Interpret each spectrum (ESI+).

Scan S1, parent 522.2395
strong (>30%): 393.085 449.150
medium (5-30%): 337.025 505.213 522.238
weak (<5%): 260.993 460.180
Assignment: Unassigned. Retention time: 0.8 min.

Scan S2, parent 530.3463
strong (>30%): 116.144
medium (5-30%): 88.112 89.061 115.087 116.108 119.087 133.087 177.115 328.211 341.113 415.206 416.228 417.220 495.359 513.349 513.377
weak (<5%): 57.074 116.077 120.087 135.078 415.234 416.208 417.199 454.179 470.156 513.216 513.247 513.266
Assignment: Small ions: 116.144 C7H18N+, 116.108 C6H14NO+, 115.087 C5H11N2O+, 88.112 C5H14N+. Retention time: 0.7 min.

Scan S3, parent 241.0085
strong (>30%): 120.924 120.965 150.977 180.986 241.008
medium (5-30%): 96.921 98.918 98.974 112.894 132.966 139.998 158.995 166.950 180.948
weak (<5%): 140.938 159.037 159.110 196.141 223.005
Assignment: Reads as inorganic or metal-containing ion. (p = 0.80). Retention time: 0.4 min.

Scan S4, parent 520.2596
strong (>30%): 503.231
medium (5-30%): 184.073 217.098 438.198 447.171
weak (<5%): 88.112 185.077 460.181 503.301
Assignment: Candidate ion formulas, none certain: C30H35FN3O4+, score 0.12. Precursor loses NH3 to 503.231. Retention time: 1.0 min.

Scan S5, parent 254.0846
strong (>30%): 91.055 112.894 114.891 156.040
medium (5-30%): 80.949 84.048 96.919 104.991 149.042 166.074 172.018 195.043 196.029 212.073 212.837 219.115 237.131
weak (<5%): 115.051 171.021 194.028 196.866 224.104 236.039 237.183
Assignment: Best ion formula, uncertain: C12H16NO3S+. A better scan would help confirm this. Much of the strong signal is not assigned to this ion. Retention time: 0.4 min.

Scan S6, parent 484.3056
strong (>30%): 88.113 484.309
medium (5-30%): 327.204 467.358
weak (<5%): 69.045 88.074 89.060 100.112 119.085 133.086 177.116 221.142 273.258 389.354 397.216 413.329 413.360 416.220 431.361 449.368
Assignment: Small ions: 100.112 C6H14N+, 88.113 C5H14N+. Retention time: 1.0 min.

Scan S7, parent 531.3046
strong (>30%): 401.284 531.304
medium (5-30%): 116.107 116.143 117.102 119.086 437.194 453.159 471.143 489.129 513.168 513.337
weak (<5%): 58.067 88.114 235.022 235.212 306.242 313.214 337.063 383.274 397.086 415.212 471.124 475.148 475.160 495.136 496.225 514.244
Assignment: Small ions: 119.086 C9H11+, 117.102 C5H13N2O+, 116.143 C7H18N+, 116.107 C6H14NO+. Retention time: 0.8 min.

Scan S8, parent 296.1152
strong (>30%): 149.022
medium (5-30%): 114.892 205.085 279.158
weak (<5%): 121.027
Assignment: Candidate ion formulas, none certain: C14H18NO6+, score 0.14. Retention time: 0.4 min.

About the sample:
Source: Mus musculus
Sample metadata: treatment: high-fat diet plus streptozotocin; time: 24 weeks of age; strain: C57BL/6; material: plasma
Study: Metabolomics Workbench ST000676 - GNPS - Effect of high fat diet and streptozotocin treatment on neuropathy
